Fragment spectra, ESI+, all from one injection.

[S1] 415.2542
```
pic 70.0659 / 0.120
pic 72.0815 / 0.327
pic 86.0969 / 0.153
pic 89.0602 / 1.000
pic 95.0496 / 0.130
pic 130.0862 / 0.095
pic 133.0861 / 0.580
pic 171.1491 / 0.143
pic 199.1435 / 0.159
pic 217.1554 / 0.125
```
Small ions: 133.0861 C6H13O3+, 130.0862 C6H12NO2+, 95.0496 C6H7O+, 89.0602 C4H9O2+, 86.0969 C5H12N+, 72.0815 C4H10N+. Commonly read as 133.0861 (polyethylene glycol unit), 89.0602 (polyethylene glycol unit), 86.0969 (leucine or isoleucine immonium), though other structures fit. Formula: undetermined. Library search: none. It comes off at 4.0 min.

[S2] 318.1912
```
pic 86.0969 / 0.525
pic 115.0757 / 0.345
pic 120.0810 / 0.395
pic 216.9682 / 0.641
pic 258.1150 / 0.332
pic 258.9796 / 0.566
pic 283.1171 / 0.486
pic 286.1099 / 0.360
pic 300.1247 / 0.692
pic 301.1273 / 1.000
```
Ion formula probably C15H28NO6+. This spectrum alone may not be enough to confirm it. It comes off at 4.0 min.

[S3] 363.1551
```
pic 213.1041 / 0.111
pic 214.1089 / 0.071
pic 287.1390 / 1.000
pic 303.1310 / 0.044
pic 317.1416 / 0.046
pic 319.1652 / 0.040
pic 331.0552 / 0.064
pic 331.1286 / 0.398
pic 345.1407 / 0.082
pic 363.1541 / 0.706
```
Ion C18H23N2O6+, likely [M+H]+ of C18H22N2O6; structure open. It comes off at 4.0 min.
Peak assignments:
- 214.1089 C10H16NO4+
- 287.1390 C16H19N2O3+ loss of C2H4O3
- 363.1541 C18H23N2O6+ precursor

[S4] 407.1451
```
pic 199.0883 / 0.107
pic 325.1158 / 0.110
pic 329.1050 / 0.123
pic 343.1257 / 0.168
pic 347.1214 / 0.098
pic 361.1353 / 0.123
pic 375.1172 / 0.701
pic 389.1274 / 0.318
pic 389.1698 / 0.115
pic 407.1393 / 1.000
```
Formula: undetermined. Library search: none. It comes off at 4.0 min.

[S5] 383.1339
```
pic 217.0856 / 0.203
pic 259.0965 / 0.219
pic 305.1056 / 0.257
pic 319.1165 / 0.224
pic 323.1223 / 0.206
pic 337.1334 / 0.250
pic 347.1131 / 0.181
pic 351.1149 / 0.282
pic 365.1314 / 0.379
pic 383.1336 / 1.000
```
Ion C18H23O9+, likely [M+H]+ of C18H22O9; structure open. It comes off at 4.0 min.

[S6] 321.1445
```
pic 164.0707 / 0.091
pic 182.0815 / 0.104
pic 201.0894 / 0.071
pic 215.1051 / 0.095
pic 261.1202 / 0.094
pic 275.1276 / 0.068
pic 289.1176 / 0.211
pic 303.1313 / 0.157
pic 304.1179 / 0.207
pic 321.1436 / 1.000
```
Composition C16H21N2O5+; not identified further. This scan alone may not settle the call. It comes off at 4.0 min.

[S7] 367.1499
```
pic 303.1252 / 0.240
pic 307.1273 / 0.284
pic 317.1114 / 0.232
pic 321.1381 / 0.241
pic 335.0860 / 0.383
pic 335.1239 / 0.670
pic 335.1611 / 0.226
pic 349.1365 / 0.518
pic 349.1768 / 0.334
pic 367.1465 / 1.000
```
Losses from the precursor: CH4O to 335.1239. Formula: undetermined. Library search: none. It comes off at 4.0 min.

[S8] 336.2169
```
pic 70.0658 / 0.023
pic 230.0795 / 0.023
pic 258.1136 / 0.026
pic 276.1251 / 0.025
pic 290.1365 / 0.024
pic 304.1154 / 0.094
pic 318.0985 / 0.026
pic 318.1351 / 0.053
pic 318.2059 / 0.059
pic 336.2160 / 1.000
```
Ion formula probably C19H30NO4+. It comes off at 4.1 min.

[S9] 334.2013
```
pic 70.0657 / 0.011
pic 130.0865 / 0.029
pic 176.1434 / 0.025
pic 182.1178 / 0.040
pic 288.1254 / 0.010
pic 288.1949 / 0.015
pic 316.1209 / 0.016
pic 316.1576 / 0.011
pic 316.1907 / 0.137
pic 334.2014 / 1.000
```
Composition C19H28NO4+; not identified further. It comes off at 4.1 min.

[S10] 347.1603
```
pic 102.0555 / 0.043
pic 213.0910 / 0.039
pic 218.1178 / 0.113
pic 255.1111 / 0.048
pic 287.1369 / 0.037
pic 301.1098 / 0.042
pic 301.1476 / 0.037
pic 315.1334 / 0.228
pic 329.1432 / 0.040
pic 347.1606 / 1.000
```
Ion formula probably C18H23N2O5+. This ion alone may not settle the call. It comes off at 4.1 min.

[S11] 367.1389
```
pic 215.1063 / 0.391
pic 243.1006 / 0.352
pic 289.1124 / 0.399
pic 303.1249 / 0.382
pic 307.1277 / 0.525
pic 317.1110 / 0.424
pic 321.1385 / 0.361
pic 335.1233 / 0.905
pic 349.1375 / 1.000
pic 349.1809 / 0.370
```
Losses from the precursor: CH2O2 + H2O to 303.1249. Formula: undetermined. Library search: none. It comes off at 4.1 min.

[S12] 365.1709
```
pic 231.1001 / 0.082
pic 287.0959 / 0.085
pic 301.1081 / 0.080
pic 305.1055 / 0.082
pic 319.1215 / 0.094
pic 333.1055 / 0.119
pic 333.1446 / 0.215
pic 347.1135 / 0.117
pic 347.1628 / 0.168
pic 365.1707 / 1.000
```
Ion formula probably C18H25N2O6+. This scan alone may not settle the call. It comes off at 4.1 min.

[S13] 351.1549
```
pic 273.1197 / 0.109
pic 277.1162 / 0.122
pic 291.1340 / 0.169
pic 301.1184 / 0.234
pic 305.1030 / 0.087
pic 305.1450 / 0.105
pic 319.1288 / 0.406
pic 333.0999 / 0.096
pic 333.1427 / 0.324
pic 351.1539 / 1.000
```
Losses from the precursor: CH4O to 319.1288, C2H4O2 to 291.1340. Formula: undetermined. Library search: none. It comes off at 4.1 min.

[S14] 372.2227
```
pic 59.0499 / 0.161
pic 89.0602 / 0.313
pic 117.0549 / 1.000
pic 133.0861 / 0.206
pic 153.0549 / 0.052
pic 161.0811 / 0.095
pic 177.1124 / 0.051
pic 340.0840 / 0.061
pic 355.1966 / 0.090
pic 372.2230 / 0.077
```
Likely COC(=O)COCCOCCOCCOCCOCCOCCO (C15H30O9, [M+NH4]+). Class: Carboxylic acids and derivatives. It comes off at 4.2 min.
Peak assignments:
- 59.0499 C3H7O+
- 89.0602 C4H9O2+ from *CCOCCO
- 117.0549 C5H9O3+
- 133.0861 C6H13O3+ from *CCOCCOCCO
- 153.0549 C8H9O3+
- 161.0811 C7H13O4+
- 177.1124 C8H17O4+ from *CCOCCOCCOCCO
- 355.1966 C15H31O9+ loss of NH3
- 372.2230 C15H34NO9+ precursor
Candidates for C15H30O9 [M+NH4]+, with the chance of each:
- COC(=O)COCCOCCOCCOCCOCCOCCO, p=0.72
- O=C(O)CCOCCOCCOCCOCCOCCOCCO, p=0.05
- something else, p=0.23

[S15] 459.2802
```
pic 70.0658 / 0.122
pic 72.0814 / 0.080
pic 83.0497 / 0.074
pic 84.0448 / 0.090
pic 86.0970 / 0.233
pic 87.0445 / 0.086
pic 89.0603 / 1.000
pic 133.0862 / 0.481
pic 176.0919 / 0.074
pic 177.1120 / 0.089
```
Small ions: 133.0862 C6H13O3+, 89.0603 C4H9O2+, 87.0445 C4H7O2+, 86.0970 C5H12N+, 84.0448 C4H6NO+, 83.0497 C5H7O+, 72.0814 C4H10N+, 70.0658 C4H8N+. Commonly read as 133.0862 (polyethylene glycol unit), 89.0603 (polyethylene glycol unit), 86.0970 (leucine or isoleucine immonium), though other structures fit. Formula: undetermined. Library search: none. It comes off at 4.2 min.

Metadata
Source given for the study: dissolved organic matter
Mass spectrometer: Q Exactive Plus
Preparation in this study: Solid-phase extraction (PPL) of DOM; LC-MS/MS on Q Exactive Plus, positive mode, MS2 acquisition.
Material: dissolved organic matter, PPL extract
Dataset: NIOZ data for DOM interlaboratory study
Keywords: NIOZ DOM interlaboratory study data
